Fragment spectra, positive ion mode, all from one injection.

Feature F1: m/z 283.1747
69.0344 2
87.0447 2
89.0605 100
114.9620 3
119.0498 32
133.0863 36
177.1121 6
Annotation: Low-mass fragments fit 89.0605 C4H9O2+. Commonly read as 89.0605 (polyethylene glycol unit), though other structures fit. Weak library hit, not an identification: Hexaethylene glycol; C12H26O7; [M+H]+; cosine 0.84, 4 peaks. RT 103 s.

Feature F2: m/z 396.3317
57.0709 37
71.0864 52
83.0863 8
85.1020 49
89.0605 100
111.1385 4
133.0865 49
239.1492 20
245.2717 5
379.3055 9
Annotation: Low-mass fragments fit 89.0605 C4H9O2+, 85.1020 C6H13+, 83.0863 C6H11+, 71.0864 C5H11+, 57.0709 C4H9+. Commonly read as 89.0605 (polyethylene glycol unit), though other structures fit. RT 106 s.

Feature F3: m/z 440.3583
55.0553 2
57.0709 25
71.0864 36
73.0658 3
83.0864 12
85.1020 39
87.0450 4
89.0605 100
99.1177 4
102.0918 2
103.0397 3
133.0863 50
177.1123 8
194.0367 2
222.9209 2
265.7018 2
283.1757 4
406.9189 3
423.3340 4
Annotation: Low-mass fragments fit 89.0605 C4H9O2+, 85.1020 C6H13+, 83.0864 C6H11+, 71.0864 C5H11+, 57.0709 C4H9+. Commonly read as 89.0605 (polyethylene glycol unit), though other structures fit. RT 103 s.

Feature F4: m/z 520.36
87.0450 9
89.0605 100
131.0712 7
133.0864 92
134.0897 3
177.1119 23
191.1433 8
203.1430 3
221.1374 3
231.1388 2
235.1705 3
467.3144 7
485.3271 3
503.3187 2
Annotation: Low-mass fragments fit 89.0605 C4H9O2+, 87.0450 C4H7O2+. Commonly read as 89.0605 (polyethylene glycol unit), though other structures fit. RT 108 s.

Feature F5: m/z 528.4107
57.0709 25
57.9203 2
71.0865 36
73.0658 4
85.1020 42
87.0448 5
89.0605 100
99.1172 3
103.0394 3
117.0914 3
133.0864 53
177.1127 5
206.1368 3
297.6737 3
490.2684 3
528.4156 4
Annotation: Low-mass fragments fit 89.0605 C4H9O2+, 85.1020 C6H13+, 71.0865 C5H11+, 57.0709 C4H9+. Commonly read as 89.0605 (polyethylene glycol unit), though other structures fit. RT 104 s.

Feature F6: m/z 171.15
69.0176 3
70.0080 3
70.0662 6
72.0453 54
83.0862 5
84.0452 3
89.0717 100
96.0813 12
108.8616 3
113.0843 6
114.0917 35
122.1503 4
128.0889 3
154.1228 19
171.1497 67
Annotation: Low-mass fragments fit 96.0813 C6H10N+, 89.0717 C3H9N2O+, 72.0453 C3H6NO+, 70.0662 C4H8N+. RT 112 s.

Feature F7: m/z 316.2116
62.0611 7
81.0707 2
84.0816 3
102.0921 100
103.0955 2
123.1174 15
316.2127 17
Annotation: Low-mass fragments fit 123.1174 C9H15+, 62.0611 C2H8NO+. RT 106 s.

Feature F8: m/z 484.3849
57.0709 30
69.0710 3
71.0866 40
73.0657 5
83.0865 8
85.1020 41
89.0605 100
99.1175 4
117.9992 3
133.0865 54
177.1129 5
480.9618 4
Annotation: Low-mass fragments fit 89.0605 C4H9O2+, 85.1020 C6H13+, 83.0865 C6H11+, 71.0866 C5H11+, 57.0709 C4H9+. Commonly read as 89.0605 (polyethylene glycol unit), though other structures fit. RT 109 s.

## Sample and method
Species: Geodermatophilaceae_bacterium
Instrument: Q Exactive
Preparation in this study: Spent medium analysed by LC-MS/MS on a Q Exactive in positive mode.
This injection: material: spent medium; method: Q Exactive, positive mode, LC-MS/MS; treatment: bacterial isolate incubation in plant exudates; strain: URHA0031
Project: Avena isolates exudates uptake
Accession: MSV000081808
